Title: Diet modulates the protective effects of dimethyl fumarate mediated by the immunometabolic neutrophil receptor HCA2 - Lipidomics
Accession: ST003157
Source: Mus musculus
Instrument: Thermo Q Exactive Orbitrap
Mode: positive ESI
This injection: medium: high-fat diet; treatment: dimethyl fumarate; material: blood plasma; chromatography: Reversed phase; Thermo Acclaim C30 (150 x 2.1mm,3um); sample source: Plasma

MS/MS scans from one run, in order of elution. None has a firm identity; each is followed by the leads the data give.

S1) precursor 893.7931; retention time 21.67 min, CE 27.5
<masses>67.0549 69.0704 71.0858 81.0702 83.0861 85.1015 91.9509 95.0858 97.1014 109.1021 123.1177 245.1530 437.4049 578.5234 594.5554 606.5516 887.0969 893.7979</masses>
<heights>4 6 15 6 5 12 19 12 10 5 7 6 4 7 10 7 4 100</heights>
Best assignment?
Ion formula probably C57H106NaO5+. (p = 0.50).
Peak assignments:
- 893.7979 C57H106NaO5+ precursor
- 123.1177 C9H15+
- 109.1021 C8H13+
- 97.1014 C7H13+
- 95.0858 C7H11+
- 85.1015 C6H13+
- 83.0861 C6H11+
- 81.0702 C6H9+
- 71.0858 C5H11+
- 69.0704 C5H9+
- 67.0549 C5H7+

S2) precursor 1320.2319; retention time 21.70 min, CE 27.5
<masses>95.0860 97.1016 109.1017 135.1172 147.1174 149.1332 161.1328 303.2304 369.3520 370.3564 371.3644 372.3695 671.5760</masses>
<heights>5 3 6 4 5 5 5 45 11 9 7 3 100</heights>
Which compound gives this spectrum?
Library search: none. No formula scored well. By mass alone: 149.1332 C11H17+, 109.1017 C8H13+, 95.0860 C7H11+. The spectrum may be mixed.

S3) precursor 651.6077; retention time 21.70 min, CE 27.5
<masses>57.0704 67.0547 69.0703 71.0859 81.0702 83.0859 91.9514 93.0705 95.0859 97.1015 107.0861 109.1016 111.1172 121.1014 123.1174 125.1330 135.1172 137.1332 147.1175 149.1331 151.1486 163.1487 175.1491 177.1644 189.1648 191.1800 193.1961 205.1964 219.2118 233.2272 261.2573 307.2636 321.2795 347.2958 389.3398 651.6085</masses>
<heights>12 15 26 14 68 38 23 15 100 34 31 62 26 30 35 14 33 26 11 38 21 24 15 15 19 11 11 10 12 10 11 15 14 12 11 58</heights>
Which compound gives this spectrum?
Ion formula probably C45H79O2+. (p = 0.50).
Peak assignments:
- 651.6085 C45H79O2+ precursor
- 389.3398 C26H45O2+
- 347.2958 C23H39O2+
- 321.2795 C21H37O2+
- 307.2636 C20H35O2+
- 261.2573 C19H33+
- 233.2272 C17H29+
- 219.2118 C16H27+
- 205.1964 C15H25+
- 193.1961 C14H25+
- 191.1800 C14H23+
- 189.1648 C14H21+
- 177.1644 C13H21+
- 175.1491 C13H19+
- 163.1487 C12H19+
- 151.1486 C11H19+
- 149.1331 C11H17+
- 147.1175 C11H15+
- 137.1332 C10H17+
- 135.1172 C10H15+
- 125.1330 C9H17+
- 123.1174 C9H15+
- 121.1014 C9H13+
- 111.1172 C8H15+
- 109.1016 C8H13+
- 107.0861 C8H11+
- 97.1015 C7H13+
- 95.0859 C7H11+
- 93.0705 C7H9+
- 83.0859 C6H11+
- 81.0702 C6H9+
- 71.0859 C5H11+
- 69.0703 C5H9+
- 67.0547 C5H7+
- 57.0704 C4H9+
Structure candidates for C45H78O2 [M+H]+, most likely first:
- CCCCCC=CCC=CCCCCCCCC(=O)OCC(C)CCCC(C)C1CCC2C3CCC4CCCCC4(C)C3CCC12C (0.10)
- CCCCCC=CCC=CCCCCCCCC(=O)OC1CCC2(C)C(CCC3C2CCC2(C)C(C(C)CCCC(C)C)CCC32)C1 (0.06)
- CC(C)CCCC(C)C1CCC2C3CCC4CC(CCCCCC=CCC=CCCCCCCCC(=O)O)CCC4(C)C3CCC12C (in silico) (0.03)
- not listed (0.81)

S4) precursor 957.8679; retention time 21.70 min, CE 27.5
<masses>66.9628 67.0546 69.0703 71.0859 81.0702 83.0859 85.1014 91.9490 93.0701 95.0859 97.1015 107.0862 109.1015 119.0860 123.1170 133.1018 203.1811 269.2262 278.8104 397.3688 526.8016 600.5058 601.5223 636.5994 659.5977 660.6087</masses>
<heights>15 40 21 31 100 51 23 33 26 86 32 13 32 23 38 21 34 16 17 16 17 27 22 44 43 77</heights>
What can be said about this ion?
Composition C61H114NO6+; not identified further. Class: Glycerolipids. The selected precursor is its M+1 isotope peak. (p = 0.96)

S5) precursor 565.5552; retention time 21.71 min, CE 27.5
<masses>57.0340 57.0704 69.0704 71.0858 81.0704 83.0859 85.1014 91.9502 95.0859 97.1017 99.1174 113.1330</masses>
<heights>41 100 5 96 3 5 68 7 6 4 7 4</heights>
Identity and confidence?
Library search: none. Formula candidates: C37H73O3+ 0.75. The first would be C37H72O3 as [M+H]+. Under C37H73O3+: assigned ions: 99.1174 C7H15+, 95.0859 C7H11+, 85.1014 C6H13+, 83.0859 C6H11+, 71.0858 C5H11+, 69.0704 C5H9+, 57.0704 C4H9+, 57.0340 C3H5O+.

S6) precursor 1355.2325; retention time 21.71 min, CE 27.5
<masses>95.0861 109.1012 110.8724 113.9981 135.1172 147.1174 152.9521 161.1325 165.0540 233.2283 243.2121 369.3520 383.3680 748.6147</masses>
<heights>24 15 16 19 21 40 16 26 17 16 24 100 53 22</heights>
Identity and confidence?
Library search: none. No formula scored well. By mass alone: 161.1325 C12H17+, 147.1174 C11H15+, 135.1172 C10H15+, 109.1012 C8H13+, 95.0861 C7H11+.

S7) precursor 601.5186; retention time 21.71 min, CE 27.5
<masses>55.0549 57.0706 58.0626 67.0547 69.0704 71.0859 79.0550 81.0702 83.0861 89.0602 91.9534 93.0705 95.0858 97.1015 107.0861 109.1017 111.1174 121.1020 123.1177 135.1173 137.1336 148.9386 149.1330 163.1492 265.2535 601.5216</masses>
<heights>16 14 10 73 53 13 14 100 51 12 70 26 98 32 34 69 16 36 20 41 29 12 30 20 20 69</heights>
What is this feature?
C39H69O4+; most likely C39H70O5 as [M+H-H2O]+. No structure assigned. Class: Glycerolipids. (p = 0.89).
Peak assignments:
- 601.5216 C39H69O4+ precursor
- 265.2535 C18H33O+
- 163.1492 C12H19+
- 149.1330 C11H17+
- 137.1336 C10H17+
- 135.1173 C10H15+
- 123.1177 C9H15+
- 121.1020 C9H13+
- 111.1174 C8H15+
- 109.1017 C8H13+
- 107.0861 C8H11+
- 97.1015 C7H13+
- 95.0858 C7H11+
- 93.0705 C7H9+
- 83.0861 C6H11+
- 81.0702 C6H9+
- 79.0550 C6H7+
- 71.0859 C5H11+
- 69.0704 C5H9+
- 67.0547 C5H7+
- 57.0706 C4H9+
- 55.0549 C4H7+

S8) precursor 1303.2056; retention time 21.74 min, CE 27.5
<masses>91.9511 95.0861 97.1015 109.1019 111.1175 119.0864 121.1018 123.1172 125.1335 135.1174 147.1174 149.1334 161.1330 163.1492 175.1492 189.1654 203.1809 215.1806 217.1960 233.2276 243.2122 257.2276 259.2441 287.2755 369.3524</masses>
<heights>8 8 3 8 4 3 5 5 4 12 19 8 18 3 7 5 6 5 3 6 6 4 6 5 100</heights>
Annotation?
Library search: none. No formula scored well. By mass alone: 161.1330 C12H17+, 149.1334 C11H17+, 147.1174 C11H15+, 135.1174 C10H15+, 121.1018 C9H13+, 109.1019 C8H13+, 95.0861 C7H11+.

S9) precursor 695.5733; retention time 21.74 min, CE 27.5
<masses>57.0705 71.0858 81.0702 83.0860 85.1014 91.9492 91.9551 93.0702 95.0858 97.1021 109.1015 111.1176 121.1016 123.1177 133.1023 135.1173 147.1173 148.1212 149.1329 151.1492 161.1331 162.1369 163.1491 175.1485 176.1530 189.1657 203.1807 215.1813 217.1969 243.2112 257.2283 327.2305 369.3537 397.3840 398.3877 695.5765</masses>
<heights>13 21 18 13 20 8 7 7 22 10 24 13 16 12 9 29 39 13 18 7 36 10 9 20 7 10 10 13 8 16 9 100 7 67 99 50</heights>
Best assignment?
C47H76NaO2+; most likely C47H76O2 as [M+Na]+. No structure assigned. (p = 0.80) The spectrum may be mixed.
Peak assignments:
- 695.5765 C47H76NaO2+ precursor
- 369.3537 C27H45+
- 257.2283 C19H29+
- 243.2112 C18H27+
- 217.1969 C16H25+
- 215.1813 C16H23+
- 203.1807 C15H23+
- 189.1657 C14H21+
- 175.1485 C13H19+
- 163.1491 C12H19+
- 161.1331 C12H17+
- 151.1492 C11H19+
- 149.1329 C11H17+
- 147.1173 C11H15+
- 135.1173 C10H15+
- 133.1023 C10H13+
- 123.1177 C9H15+
- 121.1016 C9H13+
- 111.1176 C8H15+
- 109.1015 C8H13+
- 97.1021 C7H13+
- 95.0858 C7H11+
- 93.0702 C7H9+
- 85.1014 C6H13+
- 83.0860 C6H11+
- 81.0702 C6H9+
- 71.0858 C5H11+
- 57.0705 C4H9+
Structure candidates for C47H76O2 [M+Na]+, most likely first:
- SE 29:1/18:4, CCC=CCC=CCC=CCC=CCCCCC(=O)OC1CCC2(C)C(=CCC3C2CCC2(C)C(C(C)CCC(CC)C(C)C)CCC32)C1 (0.30)
- CCCCCC=CCC=CCC=CCC=CCCCC(=O)OC=C(C)CCCC(C)C1CCC2C3CCC4CCCCC4(C)C3CCC12C (0.05)
- CCC=CCC=CCC=CCC=CCCCCCC(=O)OC1CCC2(C)C(=CCC3C2CCC2(C)C(C(C)CCC(C)C(C)C)CCC32)C1 (0.05)
- not listed (0.60)

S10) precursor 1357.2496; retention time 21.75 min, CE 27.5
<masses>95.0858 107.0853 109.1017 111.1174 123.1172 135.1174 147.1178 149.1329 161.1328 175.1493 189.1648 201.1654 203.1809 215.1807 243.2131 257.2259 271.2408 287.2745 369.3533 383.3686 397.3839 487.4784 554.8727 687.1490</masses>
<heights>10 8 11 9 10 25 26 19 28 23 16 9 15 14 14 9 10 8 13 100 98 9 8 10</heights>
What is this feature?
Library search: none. No formula scored well. By mass alone: 161.1328 C12H17+, 149.1329 C11H17+, 147.1178 C11H15+, 135.1174 C10H15+, 123.1172 C9H15+, 111.1174 C8H15+, 109.1017 C8H13+, 95.0858 C7H11+.

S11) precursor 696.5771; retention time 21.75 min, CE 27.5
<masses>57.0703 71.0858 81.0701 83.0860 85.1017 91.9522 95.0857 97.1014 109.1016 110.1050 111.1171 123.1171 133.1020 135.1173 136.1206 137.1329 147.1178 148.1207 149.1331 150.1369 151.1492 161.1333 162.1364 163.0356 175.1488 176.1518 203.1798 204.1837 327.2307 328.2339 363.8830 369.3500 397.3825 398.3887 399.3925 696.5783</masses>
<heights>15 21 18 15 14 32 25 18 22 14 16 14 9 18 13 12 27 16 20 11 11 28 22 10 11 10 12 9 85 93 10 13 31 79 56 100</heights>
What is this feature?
Ion formula probably C47H76NaO2+. The selected precursor is its M+1 isotope peak. (p = 0.78)

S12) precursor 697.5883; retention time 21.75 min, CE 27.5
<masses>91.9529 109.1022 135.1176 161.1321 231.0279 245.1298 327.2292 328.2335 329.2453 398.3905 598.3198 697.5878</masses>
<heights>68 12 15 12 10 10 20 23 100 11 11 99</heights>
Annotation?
A weak lead: CE 20:3, C47H78O2, [M+Na]+. (p = 0.52).
Peak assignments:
- 697.5878 C47H78NaO2+ precursor
- 329.2453 C20H34NaO2+
- 327.2292 C20H32NaO2+
- 161.1321 C12H17+
- 135.1176 C10H15+
- 109.1022 C8H13+

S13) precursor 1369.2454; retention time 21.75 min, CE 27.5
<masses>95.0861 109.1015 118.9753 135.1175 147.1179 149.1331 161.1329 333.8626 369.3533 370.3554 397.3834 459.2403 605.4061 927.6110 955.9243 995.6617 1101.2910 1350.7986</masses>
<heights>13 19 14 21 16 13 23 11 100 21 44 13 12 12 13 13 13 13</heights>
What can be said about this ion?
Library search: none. No formula scored well. By mass alone: 161.1329 C12H17+, 149.1331 C11H17+, 147.1179 C11H15+, 135.1175 C10H15+, 109.1015 C8H13+, 95.0861 C7H11+.

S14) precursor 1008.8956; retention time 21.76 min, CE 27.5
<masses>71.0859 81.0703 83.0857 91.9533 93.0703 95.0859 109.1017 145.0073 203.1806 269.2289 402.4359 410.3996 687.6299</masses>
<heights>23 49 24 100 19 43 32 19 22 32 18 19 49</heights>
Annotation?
Ion formula probably C65H118NO6+. (p = 0.72).
Peak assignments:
- 687.6299 C45H83O4+
- 410.3996 C26H52NO2+
- 269.2289 C20H29+
- 203.1806 C15H23+
- 109.1017 C8H13+
- 95.0859 C7H11+
- 93.0703 C7H9+
- 83.0857 C6H11+
- 81.0703 C6H9+
- 71.0859 C5H11+

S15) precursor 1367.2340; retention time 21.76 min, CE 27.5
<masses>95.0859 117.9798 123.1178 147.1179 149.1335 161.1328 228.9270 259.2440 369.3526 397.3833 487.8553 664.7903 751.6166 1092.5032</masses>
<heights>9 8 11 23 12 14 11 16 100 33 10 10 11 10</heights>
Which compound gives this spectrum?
Probably CE 20:3, C47H78O2, as [2M+NH4]+. Another ion of the same compound would help confirm this. (p = 0.81).
Peak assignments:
- 397.3833 C29H49+
- 369.3526 C27H45+
- 259.2440 C19H31+
- 161.1328 C12H17+
- 149.1335 C11H17+
- 147.1179 C11H15+
- 123.1178 C9H15+
- 95.0859 C7H11+

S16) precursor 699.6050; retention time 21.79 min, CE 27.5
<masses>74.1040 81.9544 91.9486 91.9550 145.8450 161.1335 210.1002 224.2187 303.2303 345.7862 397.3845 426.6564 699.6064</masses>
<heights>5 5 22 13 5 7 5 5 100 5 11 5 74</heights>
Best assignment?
Likely SE 29:1/18:2, CCCCCC=CCC=CCCCCCCCC(=O)OC1CCC2(C)C(=CCC3C2CCC2(C)C(C(C)CCC(CC)C(C)C)CCC32)C1 or a close isomer (C47H80O2, [M+Na]+). Class: Steroids and steroid derivatives. Another ion of the same compound would help confirm this. (p = 0.89).
Peak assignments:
- 699.6064 C47H80NaO2+ precursor
- 303.2303 C18H32NaO2+
- 161.1335 C12H17+
